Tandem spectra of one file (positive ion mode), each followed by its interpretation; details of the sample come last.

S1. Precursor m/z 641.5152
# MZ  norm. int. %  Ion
269.315  4.7
285.345  6.1
287.237  12.8  C20H31O+
337.367  14.5
339.275  7.4
503.337  4.6
515.535  4.2
531.449  10.2
543.518  5.6  C37H67O2+ (C4H2O3 lost)
549.466  46.1  C38H61O2+ (C3H8O3 lost)
557.549  10.5
567.527  13.0
623.504  100.0  C41H67O4+ (H2O lost)
Call: Best ion formula, uncertain: C41H69O5+. Eluted at 2834 s. Energy setting: 35.

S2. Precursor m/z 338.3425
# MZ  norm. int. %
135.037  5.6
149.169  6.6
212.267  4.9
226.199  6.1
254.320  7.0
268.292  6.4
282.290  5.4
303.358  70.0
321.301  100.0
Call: Best ion formula, uncertain: C22H44NO+. This scan alone may not settle the call. Eluted at 2842 s. Energy setting: 35.

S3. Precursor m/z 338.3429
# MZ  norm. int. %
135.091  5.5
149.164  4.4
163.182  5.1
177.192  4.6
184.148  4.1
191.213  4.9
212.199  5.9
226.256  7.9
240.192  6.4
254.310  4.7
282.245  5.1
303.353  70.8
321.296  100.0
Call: Best ion formula, uncertain: C22H44NO+. This scan alone may not settle the call. Some main peaks are unassigned, so the spectrum may be mixed. Eluted at 2844 s. Energy setting: 35.

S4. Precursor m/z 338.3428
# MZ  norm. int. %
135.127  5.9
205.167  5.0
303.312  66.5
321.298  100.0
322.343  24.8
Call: Best ion formula, uncertain: C22H44NO+. This scan alone may not settle the call. Some main peaks are unassigned, so the spectrum may be mixed. Eluted at 2846 s. Energy setting: 35.

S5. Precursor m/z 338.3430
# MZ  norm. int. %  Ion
109.132  4.1
135.157  4.5
149.132  7.4  C11H17+
163.213  4.1
212.221  5.2
226.277  6.4
240.298  7.6
268.270  5.0
282.337  4.6
321.316  100.0  C22H41O+ (NH3 lost)
322.357  18.9
Call: Best ion formula, uncertain: C22H44NO+. Eluted at 2849 s. Energy setting: 35.

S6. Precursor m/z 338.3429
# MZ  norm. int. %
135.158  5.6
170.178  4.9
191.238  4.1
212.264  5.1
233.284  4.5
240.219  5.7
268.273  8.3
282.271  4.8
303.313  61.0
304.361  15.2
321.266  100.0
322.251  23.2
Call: Best ion formula, uncertain: C22H44NO+. This scan alone may not settle the call. Some main peaks are unassigned, so the spectrum may be mixed. Eluted at 2851 s. Energy setting: 35.

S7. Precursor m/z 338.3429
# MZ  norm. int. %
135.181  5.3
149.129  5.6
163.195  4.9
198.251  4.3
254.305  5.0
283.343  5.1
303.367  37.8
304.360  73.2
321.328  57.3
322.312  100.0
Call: Best ion formula, uncertain: C22H44NO+. This scan alone may not settle the call. Some main peaks are unassigned, so the spectrum may be mixed. Eluted at 2852 s. Energy setting: 35.

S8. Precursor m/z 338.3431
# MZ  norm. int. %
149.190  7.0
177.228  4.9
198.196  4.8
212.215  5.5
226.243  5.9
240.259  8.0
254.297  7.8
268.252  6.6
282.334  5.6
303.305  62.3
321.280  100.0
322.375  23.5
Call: Best ion formula, uncertain: C22H44NO+. This scan alone may not settle the call. Some main peaks are unassigned, so the spectrum may be mixed. Eluted at 2853 s. Energy setting: 35.

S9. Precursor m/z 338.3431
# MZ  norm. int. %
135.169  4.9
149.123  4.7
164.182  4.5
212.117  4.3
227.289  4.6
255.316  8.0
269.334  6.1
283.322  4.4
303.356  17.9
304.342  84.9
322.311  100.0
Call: Best ion formula, uncertain: C22H44NO+. This scan alone may not settle the call. Some main peaks are unassigned, so the spectrum may be mixed. Eluted at 2855 s. Energy setting: 35.

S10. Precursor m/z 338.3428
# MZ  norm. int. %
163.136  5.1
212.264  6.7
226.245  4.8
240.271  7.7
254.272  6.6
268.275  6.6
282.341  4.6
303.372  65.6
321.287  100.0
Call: Best ion formula, uncertain: C22H44NO+. This scan alone may not settle the call. Some main peaks are unassigned, so the spectrum may be mixed. Eluted at 2856 s. Energy setting: 35.

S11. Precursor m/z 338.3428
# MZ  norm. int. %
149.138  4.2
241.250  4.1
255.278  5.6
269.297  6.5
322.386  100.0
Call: Best ion formula, uncertain: C22H44NO+. This scan alone may not settle the call. Some main peaks are unassigned, so the spectrum may be mixed. Eluted at 2857 s. Energy setting: 35.

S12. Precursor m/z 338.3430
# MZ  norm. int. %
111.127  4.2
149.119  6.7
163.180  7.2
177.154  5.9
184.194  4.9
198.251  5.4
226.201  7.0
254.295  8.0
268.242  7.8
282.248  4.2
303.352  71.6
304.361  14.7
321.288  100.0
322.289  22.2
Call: Best ion formula, uncertain: C22H44NO+. This scan alone may not settle the call. Some main peaks are unassigned, so the spectrum may be mixed. Eluted at 2858 s. Energy setting: 35.

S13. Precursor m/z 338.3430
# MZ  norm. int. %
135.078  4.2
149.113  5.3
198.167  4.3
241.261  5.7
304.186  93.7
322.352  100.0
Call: Best ion formula, uncertain: C22H44NO+. This scan alone may not settle the call. Some main peaks are unassigned, so the spectrum may be mixed. Eluted at 2859 s. Energy setting: 35.

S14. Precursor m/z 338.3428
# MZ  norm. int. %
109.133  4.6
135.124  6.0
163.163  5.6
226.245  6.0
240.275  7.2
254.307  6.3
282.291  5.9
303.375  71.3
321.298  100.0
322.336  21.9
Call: Best ion formula, uncertain: C22H44NO+. This scan alone may not settle the call. Some main peaks are unassigned, so the spectrum may be mixed. Eluted at 2860 s. Energy setting: 35.

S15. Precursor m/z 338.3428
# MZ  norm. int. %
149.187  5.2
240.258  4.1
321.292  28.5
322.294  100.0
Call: Best ion formula, uncertain: C22H44NO+. This scan alone may not settle the call. Some main peaks are unassigned, so the spectrum may be mixed. Eluted at 2861 s. Energy setting: 35.

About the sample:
Listed for the study as a whole: Physcomitrium patens, blank sample
MS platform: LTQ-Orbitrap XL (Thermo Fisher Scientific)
Run details: organism: Physcomitrium patens; treatment: 18O treatment; tissue: gametophore; strain: Gransden
Project: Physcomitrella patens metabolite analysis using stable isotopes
